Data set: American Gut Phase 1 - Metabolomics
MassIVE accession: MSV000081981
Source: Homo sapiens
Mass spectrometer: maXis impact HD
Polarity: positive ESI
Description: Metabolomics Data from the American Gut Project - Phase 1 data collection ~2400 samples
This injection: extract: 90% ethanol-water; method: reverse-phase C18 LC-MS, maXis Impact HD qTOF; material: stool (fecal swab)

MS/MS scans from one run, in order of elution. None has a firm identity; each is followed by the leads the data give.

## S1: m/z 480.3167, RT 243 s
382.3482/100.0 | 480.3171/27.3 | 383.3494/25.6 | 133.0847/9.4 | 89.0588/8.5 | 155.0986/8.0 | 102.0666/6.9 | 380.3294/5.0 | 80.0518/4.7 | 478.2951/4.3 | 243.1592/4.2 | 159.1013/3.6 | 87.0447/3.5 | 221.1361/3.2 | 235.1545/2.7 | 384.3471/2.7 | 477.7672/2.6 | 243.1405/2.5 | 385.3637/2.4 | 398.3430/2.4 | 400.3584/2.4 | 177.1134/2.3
Ion formula probably C23H46NO9+. This ion alone may not settle the call. Much of the strong signal is not assigned to this ion.

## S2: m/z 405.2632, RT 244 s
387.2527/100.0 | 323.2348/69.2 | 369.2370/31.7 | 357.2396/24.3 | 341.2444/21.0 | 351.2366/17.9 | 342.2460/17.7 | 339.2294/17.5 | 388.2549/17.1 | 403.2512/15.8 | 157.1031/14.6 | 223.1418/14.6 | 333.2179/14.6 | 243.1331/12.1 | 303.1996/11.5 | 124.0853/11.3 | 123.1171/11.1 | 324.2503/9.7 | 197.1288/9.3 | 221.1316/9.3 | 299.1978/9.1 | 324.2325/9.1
C24H37O5+; most likely C24H36O5 as [M+H]+. No structure assigned.

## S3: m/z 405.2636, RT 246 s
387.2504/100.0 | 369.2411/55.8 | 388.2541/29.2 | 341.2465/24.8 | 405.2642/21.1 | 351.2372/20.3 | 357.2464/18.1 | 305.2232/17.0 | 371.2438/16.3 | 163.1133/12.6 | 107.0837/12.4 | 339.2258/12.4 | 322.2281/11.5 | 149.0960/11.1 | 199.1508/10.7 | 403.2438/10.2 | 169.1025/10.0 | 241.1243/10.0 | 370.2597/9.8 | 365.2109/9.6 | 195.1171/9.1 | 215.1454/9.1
C24H37O5+; most likely C24H36O5 as [M+H]+. No structure assigned.
Fragment ions: 405.2642: C24H37O5+ precursor; 387.2504: C24H35O4+ loss of H2O; 369.2411: C24H33O3+ loss of 2 H2O; 341.2465: C23H33O2+ loss of CH2O2 + H2O; 322.2281: C23H30O+•; 195.1171: C15H15+; 149.0960: C10H13O+

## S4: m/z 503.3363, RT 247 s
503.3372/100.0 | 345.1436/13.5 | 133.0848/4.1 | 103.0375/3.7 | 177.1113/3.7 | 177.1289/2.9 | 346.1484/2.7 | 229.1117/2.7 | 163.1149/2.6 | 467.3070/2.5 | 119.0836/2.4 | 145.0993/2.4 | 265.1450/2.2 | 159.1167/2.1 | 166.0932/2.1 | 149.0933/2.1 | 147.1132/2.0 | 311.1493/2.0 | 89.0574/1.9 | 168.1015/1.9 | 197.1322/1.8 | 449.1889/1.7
By mass alone: 159.1167 C12H15+.

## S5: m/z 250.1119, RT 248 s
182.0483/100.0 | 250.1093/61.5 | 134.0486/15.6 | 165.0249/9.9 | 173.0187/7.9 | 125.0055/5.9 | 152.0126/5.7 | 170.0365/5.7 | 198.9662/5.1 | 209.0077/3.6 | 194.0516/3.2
Losses from the precursor: C5H8 to 182.0483.

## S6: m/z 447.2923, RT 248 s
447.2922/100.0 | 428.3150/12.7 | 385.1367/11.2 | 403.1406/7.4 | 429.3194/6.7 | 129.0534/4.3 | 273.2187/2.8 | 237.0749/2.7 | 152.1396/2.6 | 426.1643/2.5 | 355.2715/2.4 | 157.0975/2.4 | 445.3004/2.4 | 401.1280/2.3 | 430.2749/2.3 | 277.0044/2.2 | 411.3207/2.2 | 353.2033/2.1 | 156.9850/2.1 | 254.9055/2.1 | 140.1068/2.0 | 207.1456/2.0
Ion formula probably C21H44NaO8+. This ion alone may not settle the call.

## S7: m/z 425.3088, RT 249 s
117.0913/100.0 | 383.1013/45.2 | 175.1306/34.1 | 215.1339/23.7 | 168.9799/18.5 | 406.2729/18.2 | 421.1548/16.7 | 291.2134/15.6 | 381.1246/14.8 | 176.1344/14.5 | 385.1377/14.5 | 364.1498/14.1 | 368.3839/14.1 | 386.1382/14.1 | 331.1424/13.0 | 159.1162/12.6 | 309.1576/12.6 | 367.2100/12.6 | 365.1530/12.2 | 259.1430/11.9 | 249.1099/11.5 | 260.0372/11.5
Ion formula probably C21H45O8+. This scan alone may not settle the call.

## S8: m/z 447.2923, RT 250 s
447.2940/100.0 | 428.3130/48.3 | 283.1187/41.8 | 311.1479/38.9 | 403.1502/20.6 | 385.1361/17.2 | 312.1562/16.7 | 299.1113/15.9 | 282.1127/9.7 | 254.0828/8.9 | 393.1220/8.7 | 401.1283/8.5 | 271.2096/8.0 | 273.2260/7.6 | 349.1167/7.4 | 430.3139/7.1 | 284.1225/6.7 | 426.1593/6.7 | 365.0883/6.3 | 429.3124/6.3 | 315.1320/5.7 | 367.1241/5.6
Ion formula probably C21H44NaO8+. This ion alone may not settle the call. Much of the strong signal is not assigned to this ion.

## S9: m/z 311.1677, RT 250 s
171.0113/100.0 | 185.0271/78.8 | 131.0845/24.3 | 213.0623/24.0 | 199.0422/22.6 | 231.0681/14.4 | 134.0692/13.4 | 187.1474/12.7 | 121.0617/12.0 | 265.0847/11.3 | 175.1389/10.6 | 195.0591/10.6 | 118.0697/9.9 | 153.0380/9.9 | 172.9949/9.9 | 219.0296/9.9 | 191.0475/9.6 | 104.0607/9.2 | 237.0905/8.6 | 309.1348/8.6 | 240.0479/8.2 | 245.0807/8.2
Ion formula probably C17H27O3S+.
Fragment ions: 199.0422: C9H11O3S+ loss of C8H16; 187.1474: C14H19+ loss of C3H8O3S; 185.0271: C8H9O3S+ loss of C9H18; 171.0113: C7H7O3S+ loss of C10H20; 131.0845: C10H11+ loss of C7H16O3S

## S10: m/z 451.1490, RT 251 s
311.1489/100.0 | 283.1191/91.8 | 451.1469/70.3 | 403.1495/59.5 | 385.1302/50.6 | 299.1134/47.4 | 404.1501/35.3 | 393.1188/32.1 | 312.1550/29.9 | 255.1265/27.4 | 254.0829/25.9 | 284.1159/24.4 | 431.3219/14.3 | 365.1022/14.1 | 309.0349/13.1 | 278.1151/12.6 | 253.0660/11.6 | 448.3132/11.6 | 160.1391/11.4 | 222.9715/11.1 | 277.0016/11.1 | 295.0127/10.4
Formula candidates: C16H27N4O9S+ 0.12.

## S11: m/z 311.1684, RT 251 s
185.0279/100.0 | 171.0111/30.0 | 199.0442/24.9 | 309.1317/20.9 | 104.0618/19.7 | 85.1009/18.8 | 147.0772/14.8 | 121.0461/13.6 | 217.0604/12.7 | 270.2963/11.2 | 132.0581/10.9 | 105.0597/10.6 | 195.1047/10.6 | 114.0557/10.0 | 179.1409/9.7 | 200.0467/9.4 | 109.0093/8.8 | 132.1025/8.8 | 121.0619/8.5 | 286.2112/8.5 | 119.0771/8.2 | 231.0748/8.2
Ion formula probably C17H27O3S+. This scan alone may not settle the call.

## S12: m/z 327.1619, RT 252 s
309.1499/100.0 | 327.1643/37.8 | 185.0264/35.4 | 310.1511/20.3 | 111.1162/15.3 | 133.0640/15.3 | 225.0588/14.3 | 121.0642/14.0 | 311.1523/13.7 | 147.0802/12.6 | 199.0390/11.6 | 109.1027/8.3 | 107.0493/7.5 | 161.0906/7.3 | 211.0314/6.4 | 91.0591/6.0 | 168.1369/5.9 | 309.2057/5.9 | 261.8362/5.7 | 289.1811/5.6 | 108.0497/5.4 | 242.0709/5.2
Ion formula probably C17H27O4S+. This scan alone may not settle the call.
Fragment ions: 327.1643: C17H27O4S+ precursor; 309.1499: C17H25O3S+ loss of H2O; 185.0264: C8H9O3S+ loss of C9H18O; 147.0802: C10H11O+ loss of C7H16O3S; 133.0640: C9H9O+ loss of C8H18O3S; 121.0642: C8H9O+; 111.1162: C8H15+; 107.0493: C7H7O+

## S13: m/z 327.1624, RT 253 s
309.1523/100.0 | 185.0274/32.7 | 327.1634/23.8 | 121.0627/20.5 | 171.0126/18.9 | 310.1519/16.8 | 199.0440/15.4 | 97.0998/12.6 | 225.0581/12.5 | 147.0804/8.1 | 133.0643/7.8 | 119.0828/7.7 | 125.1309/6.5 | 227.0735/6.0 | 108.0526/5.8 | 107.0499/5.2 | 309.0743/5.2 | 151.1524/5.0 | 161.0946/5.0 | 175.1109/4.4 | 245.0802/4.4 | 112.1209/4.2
Ion formula probably C17H27O4S+. This scan alone may not settle the call.

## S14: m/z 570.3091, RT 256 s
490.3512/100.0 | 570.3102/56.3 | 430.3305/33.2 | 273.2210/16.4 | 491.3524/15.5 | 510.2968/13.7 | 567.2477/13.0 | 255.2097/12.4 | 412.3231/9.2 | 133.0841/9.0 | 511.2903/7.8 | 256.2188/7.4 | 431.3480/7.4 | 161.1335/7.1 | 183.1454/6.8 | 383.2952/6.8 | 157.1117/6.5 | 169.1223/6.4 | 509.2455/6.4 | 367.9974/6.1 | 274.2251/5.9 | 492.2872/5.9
Ion formula probably C29H48NO8S+.
Fragment ions: 570.3102: C29H48NO8S+ precursor; 490.3512: C29H48NO5+ loss of SO3; 430.3305: C27H44NO3+ loss of C2H4O5S; 273.2210: C19H29O+; 255.2097: C19H27+; 169.1223: C10H17O2+

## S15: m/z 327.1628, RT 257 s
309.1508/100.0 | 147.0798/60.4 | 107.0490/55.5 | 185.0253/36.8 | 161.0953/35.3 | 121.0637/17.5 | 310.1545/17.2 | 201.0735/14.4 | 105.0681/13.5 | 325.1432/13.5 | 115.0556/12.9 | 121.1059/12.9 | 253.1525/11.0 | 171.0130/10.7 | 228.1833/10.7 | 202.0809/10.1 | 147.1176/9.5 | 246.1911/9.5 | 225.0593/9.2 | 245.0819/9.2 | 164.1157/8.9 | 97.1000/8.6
Ion formula probably C17H27O4S+.
Fragment ions: 309.1508: C17H25O3S+ loss of H2O; 185.0253: C8H9O3S+ loss of C9H18O; 161.0953: C11H13O+ loss of C6H14O3S; 147.0798: C10H11O+ loss of C7H16O3S; 121.0637: C8H9O+; 107.0490: C7H7O+; 97.1000: C7H13+
Candidates for C17H26O4S [M+H]+, with the chance of each: (4-nonylphenyl) oxirane-2-sulfonate, CCCCCCCCCc1ccc(OS(=O)(=O)C2CO2)cc1 15%; none of these 85%

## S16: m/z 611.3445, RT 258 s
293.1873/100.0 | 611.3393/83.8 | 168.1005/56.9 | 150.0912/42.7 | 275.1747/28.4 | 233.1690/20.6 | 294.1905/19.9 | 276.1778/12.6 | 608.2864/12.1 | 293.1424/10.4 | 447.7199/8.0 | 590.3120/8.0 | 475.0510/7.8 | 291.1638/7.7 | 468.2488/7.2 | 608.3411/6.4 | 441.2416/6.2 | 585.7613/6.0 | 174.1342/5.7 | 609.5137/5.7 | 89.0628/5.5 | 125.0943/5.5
C33H47N4O7+; most likely C33H46N4O7 as [M+H]+. No structure assigned. This scan alone may not settle the call.
Fragment ions: 611.3393: C33H47N4O7+ precursor; 468.2488: C26H34N3O5+ loss of C7H13NO2; 441.2416: C30H33O3+ loss of C3H14N4O4; 293.1873: C19H23N3+•; 275.1747: C16H23N2O2+; 150.0912: C9H12NO+

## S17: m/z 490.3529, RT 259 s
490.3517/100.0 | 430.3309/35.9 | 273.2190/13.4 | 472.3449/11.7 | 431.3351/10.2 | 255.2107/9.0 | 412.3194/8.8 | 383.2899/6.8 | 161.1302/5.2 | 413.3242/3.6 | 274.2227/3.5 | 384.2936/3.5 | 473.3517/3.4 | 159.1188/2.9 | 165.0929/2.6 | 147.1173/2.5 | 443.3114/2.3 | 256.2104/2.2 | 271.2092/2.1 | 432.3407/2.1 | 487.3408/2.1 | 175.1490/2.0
The ion is C29H48NO5+. This scan alone may not settle the call.
Fragment ions: 490.3517: C29H48NO5+ precursor; 430.3309: C27H44NO3+ loss of C2H4O2; 412.3194: C27H42NO2+ loss of C2H6O3; 255.2107: C19H27+; 147.1173: C11H15+

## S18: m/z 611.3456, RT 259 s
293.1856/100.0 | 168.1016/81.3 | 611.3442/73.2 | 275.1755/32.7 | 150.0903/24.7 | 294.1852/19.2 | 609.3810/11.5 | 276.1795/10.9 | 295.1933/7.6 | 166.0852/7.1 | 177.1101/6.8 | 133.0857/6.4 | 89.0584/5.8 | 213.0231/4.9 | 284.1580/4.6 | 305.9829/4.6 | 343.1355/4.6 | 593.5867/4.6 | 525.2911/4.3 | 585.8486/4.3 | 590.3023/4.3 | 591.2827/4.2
Ion formula probably C33H47N4O7+. This scan alone may not settle the call.
Fragment ions: 611.3442: C33H47N4O7+ precursor; 294.1852: C20H24NO+; 293.1856: C16H25N2O3+; 275.1755: C16H23N2O2+; 168.1016: C9H14NO2+; 166.0852: C9H12NO2+; 150.0903: C9H12NO+

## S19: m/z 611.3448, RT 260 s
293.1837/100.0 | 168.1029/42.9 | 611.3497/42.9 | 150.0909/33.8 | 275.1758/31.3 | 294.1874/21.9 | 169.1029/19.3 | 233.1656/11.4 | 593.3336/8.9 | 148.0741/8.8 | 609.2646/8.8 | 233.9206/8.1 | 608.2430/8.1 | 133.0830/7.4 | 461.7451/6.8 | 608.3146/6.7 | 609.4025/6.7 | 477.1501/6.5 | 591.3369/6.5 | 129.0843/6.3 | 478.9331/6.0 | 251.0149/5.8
C33H47N4O7+; most likely C33H46N4O7 as [M+H]+. No structure assigned. This scan alone may not settle the call.
Fragment ions: 593.3336: C33H45N4O6+ loss of H2O; 275.1758: C16H23N2O2+; 150.0909: C9H12NO+

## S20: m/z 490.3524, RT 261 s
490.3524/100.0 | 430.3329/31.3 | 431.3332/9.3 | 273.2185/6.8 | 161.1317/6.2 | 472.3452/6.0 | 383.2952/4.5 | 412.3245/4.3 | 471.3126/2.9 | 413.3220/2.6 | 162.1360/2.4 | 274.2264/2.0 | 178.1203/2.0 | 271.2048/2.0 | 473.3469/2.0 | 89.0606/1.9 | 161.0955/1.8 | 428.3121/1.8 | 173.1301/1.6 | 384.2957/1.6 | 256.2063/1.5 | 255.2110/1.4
The ion is C29H48NO5+. This scan alone may not settle the call.

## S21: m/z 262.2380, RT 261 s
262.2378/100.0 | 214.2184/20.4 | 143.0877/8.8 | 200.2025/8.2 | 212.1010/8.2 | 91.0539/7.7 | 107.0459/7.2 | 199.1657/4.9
Ion formula probably C14H32NO3+. This scan alone may not settle the call.

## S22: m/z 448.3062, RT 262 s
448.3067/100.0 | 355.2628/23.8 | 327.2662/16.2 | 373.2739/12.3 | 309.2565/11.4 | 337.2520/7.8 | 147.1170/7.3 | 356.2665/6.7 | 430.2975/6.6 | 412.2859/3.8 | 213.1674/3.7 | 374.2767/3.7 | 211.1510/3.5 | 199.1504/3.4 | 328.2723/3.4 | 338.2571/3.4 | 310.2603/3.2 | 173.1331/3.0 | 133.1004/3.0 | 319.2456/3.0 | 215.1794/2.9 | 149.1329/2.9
C26H42NO5+; most likely C26H41NO5 as [M+H]+. No structure assigned. Class: Steroids and steroid derivatives.
Fragment ions: 448.3067: C26H42NO5+ precursor; 373.2739: C24H37O3+ loss of C2H5NO2; 355.2628: C24H35O2+ loss of C2H7NO3; 337.2520: C24H33O+ loss of C2H9NO4; 327.2662: C23H35O+ loss of C3H7NO4; 319.2456: C17H35O5+ loss of C9H7N; 309.2565: C23H33+ loss of C3H9NO5; 215.1794: C16H23+; 149.1329: C11H17+; 147.1170: C11H15+; 133.1004: C10H13+
